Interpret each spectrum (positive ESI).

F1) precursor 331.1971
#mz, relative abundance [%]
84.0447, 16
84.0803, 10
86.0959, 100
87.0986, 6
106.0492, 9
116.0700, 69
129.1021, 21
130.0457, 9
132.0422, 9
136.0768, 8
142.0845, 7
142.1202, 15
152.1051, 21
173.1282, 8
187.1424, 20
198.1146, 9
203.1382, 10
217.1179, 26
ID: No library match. No formula scored well. Fragments with one fitting formula: 116.0700 C5H10NO2+, 86.0959 C5H12N+, 84.0803 C5H10N+, 84.0447 C4H6NO+. Often a marker: 86.0959 (leucine or isoleucine immonium), 84.0447 (glutamate or glutamine fragment); isomers are possible. tR 58 s.

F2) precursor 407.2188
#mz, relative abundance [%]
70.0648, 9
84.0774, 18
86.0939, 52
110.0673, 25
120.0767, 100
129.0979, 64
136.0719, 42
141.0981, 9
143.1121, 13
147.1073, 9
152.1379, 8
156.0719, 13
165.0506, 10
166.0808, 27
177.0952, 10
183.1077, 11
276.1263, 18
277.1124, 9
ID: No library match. No formula scored well. Fragments with one fitting formula: 86.0939 C5H12N+, 70.0648 C4H8N+. Often a marker: 86.0939 (leucine or isoleucine immonium); isomers are possible. tR 189 s.

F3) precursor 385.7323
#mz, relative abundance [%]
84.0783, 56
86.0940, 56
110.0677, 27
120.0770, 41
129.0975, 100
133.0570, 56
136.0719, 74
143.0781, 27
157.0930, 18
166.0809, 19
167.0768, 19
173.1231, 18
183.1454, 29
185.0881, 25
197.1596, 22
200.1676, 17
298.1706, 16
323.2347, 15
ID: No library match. No formula scored well. Fragments with one fitting formula: 86.0940 C5H12N+, 84.0783 C5H10N+. Often a marker: 86.0940 (leucine or isoleucine immonium), 84.0783 (lysine or pipecolate immonium); isomers are possible. tR 179 s.

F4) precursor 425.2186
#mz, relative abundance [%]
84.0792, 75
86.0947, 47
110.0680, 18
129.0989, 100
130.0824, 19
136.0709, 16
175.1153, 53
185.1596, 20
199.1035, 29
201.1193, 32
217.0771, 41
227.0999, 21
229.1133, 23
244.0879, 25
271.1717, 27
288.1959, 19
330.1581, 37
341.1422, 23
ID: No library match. No formula scored well. Fragments with one fitting formula: 86.0947 C5H12N+, 84.0792 C5H10N+. Often a marker: 86.0947 (leucine or isoleucine immonium), 84.0792 (lysine or pipecolate immonium); isomers are possible. tR 153 s.

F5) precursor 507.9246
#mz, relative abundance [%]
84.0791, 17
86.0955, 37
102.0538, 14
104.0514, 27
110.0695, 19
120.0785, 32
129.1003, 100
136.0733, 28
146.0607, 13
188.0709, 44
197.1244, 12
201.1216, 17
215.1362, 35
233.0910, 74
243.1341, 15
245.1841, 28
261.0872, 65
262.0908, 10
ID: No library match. No formula scored well. Fragments with one fitting formula: 102.0538 C4H8NO2+, 86.0955 C5H12N+, 84.0791 C5H10N+. Often a marker: 86.0955 (leucine or isoleucine immonium), 84.0791 (lysine or pipecolate immonium); isomers are possible. tR 215 s.

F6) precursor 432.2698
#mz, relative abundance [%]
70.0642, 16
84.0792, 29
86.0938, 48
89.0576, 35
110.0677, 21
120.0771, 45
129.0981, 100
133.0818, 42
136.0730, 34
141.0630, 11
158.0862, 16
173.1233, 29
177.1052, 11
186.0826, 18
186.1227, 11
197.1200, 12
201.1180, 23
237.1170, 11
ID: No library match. No formula scored well. Fragments with one fitting formula: 89.0576 C4H9O2+, 84.0792 C5H10N+, 70.0642 C4H8N+. Often a marker: 89.0576 (polyethylene glycol unit), 84.0792 (lysine or pipecolate immonium), 70.0642 (proline immonium); isomers are possible. tR 179 s.

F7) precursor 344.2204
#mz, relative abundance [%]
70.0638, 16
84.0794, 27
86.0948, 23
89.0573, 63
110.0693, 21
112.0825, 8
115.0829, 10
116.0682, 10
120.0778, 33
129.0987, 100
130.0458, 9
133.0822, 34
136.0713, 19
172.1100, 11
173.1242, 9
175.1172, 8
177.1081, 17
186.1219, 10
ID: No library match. No formula scored well. Fragments with one fitting formula: 116.0682 C5H10NO2+, 89.0573 C4H9O2+, 86.0948 C5H12N+, 84.0794 C5H10N+, 70.0638 C4H8N+. Often a marker: 89.0573 (polyethylene glycol unit), 86.0948 (leucine or isoleucine immonium), 84.0794 (lysine or pipecolate immonium); isomers are possible. tR 156 s.

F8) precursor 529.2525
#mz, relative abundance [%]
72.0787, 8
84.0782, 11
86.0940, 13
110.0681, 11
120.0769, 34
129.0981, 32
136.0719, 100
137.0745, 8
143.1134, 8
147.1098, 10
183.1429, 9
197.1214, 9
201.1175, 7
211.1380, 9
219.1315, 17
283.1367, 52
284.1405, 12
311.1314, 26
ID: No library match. No formula scored well. Fragments with one fitting formula: 147.1098 C6H15N2O2+, 86.0940 C5H12N+, 72.0787 C4H10N+. tR 181 s.

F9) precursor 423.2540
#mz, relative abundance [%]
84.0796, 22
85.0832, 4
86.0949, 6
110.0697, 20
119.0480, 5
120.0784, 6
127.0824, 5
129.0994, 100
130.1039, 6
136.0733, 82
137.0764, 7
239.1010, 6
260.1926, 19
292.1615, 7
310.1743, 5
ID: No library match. No formula scored well. Fragments with one fitting formula: 86.0949 C5H12N+, 84.0796 C5H10N+. Often a marker: 84.0796 (lysine or pipecolate immonium); isomers are possible. tR 137 s.

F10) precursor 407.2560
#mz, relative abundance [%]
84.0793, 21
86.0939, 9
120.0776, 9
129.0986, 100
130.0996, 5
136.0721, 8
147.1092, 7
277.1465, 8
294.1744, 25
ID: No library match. No formula scored well. Fragments with one fitting formula: 86.0939 C5H12N+, 84.0793 C5H10N+. Often a marker: 84.0793 (lysine or pipecolate immonium); isomers are possible. tR 163 s.

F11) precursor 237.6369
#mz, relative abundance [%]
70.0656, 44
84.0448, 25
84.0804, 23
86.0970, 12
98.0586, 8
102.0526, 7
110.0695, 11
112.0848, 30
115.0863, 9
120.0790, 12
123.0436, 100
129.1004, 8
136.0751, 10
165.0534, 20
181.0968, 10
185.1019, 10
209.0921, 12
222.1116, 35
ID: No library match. No formula scored well. tR 26 s.

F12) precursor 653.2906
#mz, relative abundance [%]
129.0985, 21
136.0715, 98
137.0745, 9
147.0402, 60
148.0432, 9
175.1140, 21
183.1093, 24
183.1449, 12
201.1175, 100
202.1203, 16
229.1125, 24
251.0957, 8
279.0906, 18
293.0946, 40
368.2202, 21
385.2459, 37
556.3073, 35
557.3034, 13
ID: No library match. No formula scored well. tR 173 s.

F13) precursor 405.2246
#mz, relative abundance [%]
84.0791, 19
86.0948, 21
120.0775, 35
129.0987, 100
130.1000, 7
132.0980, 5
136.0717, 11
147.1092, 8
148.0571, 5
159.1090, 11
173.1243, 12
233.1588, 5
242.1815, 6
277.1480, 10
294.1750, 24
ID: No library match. No formula scored well. Fragments with one fitting formula: 86.0948 C5H12N+, 84.0791 C5H10N+. Often a marker: 86.0948 (leucine or isoleucine immonium), 84.0791 (lysine or pipecolate immonium); isomers are possible. tR 162 s.

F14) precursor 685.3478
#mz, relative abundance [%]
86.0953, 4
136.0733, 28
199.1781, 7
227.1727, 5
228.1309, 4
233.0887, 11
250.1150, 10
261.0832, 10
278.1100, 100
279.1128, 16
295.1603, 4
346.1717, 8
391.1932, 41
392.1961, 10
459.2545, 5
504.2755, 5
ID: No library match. No formula scored well. tR 216 s.

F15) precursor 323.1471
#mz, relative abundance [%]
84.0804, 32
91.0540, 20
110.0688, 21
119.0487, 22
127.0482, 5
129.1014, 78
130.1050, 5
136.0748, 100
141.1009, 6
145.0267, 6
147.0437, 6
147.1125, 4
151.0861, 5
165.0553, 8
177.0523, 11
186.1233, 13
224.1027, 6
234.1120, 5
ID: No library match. Candidate ion formulas, none certain: C18H19N4O2+ (score 0.21, explains 94%). Fragments with one fitting formula: 84.0804 C5H10N+. Often a marker: 84.0804 (lysine or pipecolate immonium); isomers are possible. tR 41 s.

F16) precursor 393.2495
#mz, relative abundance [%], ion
70.0671, 6, 
84.0794, 11, C5H10N+
110.0695, 6, C5H8N3+
112.0865, 14, C5H10N3+
120.0800, 100, 
129.1017, 26, 
130.0864, 20, C6H12NO2+
140.0820, 6, 
147.1121, 35, C6H15N2O2+
163.0389, 11, C9H7O3+
219.1479, 36, C13H19N2O+
237.1264, 8, C17H17O+
244.1467, 7, 
246.1802, 11, C11H24N3O3+
259.1549, 27, C14H19N4O+
305.1575, 12, C15H21N4O3+ (loss of C5H12O)
322.1852, 16, 
376.1975, 19, 
ID: Tentatively phenylalanylvalyllysine, CC(C)C(NC(=O)C(N)Cc1ccccc1)C(=O)NC(CCCCN)C(=O)O or a related isomer (C20H32N4O4, [M+H]+). Likely class: Polypeptides. Estimated probability 0.69. tR 27 s.
Candidates for C20H32N4O4 [M+H]+, with the chance of each: phenylalanylvalyllysine, CC(C)C(NC(=O)C(N)Cc1ccccc1)C(=O)NC(CCCCN)C(=O)O 69%; other 31%

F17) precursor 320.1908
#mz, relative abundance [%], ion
72.0814, 9, C4H10N+
83.0585, 8, 
84.0422, 12, 
84.0802, 13, C5H10N+
86.0947, 8, C5H12N+
95.0582, 9, 
110.0695, 100, 
111.0753, 5, 
120.0775, 9, 
129.1003, 26, 
130.0956, 5, C5H12N3O+
136.0759, 5, 
155.0895, 11, 
164.1163, 6, 
185.0960, 5, C13H13O+
191.1225, 6, 
198.0882, 5, C8H12N3O3+
220.1050, 5, C9H15N3NaO2+
ID: Best ion formula, uncertain: C15H27N3NaO3+. Another ion of the same compound would help confirm this. Estimated probability 0.68. tR 134 s.

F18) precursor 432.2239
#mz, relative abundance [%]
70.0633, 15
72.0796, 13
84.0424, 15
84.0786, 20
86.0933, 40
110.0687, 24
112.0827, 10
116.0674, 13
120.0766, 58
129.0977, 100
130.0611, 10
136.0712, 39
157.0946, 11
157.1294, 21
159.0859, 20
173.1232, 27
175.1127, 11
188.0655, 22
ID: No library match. No formula scored well. Fragments with one fitting formula: 84.0786 C5H10N+, 72.0796 C4H10N+, 70.0633 C4H8N+. Often a marker: 84.0786 (lysine or pipecolate immonium), 70.0633 (proline immonium); isomers are possible. tR 188 s.

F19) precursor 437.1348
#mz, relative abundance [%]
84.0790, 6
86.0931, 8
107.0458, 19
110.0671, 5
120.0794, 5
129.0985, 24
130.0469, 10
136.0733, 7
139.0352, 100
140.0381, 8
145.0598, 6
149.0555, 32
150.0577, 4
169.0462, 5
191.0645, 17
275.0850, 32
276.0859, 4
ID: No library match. No formula scored well. Precursor loses C6H10O5 to 275.0850. Fragments with one fitting formula: 84.0790 C5H10N+. tR 159 s.

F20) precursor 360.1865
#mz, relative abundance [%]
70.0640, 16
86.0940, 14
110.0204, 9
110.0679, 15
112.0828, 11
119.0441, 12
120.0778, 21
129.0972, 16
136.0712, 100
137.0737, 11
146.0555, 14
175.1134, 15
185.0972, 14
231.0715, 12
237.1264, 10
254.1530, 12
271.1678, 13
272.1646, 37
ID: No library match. No formula scored well. Fragments with one fitting formula: 86.0940 C5H12N+, 70.0640 C4H8N+. Often a marker: 70.0640 (proline immonium); isomers are possible. tR 174 s.

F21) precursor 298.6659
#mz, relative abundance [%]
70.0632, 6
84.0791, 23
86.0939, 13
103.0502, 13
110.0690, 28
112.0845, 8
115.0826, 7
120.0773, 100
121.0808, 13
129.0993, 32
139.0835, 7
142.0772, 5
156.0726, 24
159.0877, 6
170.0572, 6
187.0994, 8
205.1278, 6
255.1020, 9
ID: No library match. No formula scored well. Fragments with one fitting formula: 86.0939 C5H12N+, 84.0791 C5H10N+, 70.0632 C4H8N+. Often a marker: 84.0791 (lysine or pipecolate immonium); isomers are possible. tR 167 s.

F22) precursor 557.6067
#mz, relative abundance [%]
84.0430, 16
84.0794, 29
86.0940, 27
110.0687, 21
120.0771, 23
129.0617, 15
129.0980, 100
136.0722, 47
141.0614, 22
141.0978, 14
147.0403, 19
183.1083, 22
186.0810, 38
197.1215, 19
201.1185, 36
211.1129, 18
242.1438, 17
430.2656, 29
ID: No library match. No formula scored well. Fragments with one fitting formula: 86.0940 C5H12N+, 84.0794 C5H10N+. Often a marker: 86.0940 (leucine or isoleucine immonium), 84.0794 (lysine or pipecolate immonium); isomers are possible. tR 165 s.

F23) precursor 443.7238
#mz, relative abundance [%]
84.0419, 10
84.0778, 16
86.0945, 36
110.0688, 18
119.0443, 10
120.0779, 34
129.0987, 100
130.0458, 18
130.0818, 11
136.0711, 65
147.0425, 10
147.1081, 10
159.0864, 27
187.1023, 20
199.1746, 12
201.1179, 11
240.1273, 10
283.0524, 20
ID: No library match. No formula scored well. Fragments with one fitting formula: 86.0945 C5H12N+. Often a marker: 86.0945 (leucine or isoleucine immonium); isomers are possible. tR 186 s.

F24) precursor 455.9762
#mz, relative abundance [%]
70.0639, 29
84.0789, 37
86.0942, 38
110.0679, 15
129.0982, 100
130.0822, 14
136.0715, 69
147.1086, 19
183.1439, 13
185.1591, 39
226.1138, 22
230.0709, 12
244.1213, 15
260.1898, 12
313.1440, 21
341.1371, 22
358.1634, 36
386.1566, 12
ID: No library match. No formula scored well. Fragments with one fitting formula: 86.0942 C5H12N+, 84.0789 C5H10N+, 70.0639 C4H8N+. Often a marker: 86.0942 (leucine or isoleucine immonium), 84.0789 (lysine or pipecolate immonium), 70.0639 (proline immonium); isomers are possible. tR 168 s.

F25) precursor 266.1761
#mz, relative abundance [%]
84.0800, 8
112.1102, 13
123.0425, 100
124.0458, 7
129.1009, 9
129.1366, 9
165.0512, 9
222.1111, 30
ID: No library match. Candidate ion formulas, none certain: C15H24NO3+ (score 0.34, explains 67%). Fragments with one fitting formula: 112.1102 C7H14N+, 84.0800 C5H10N+. tR 87 s.

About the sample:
Species: Solanum tuberosum
Instrument: maXis
Preparation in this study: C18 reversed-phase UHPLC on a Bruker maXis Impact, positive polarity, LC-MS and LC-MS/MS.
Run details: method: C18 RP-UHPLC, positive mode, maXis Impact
Data set: Food potato 2018
Repository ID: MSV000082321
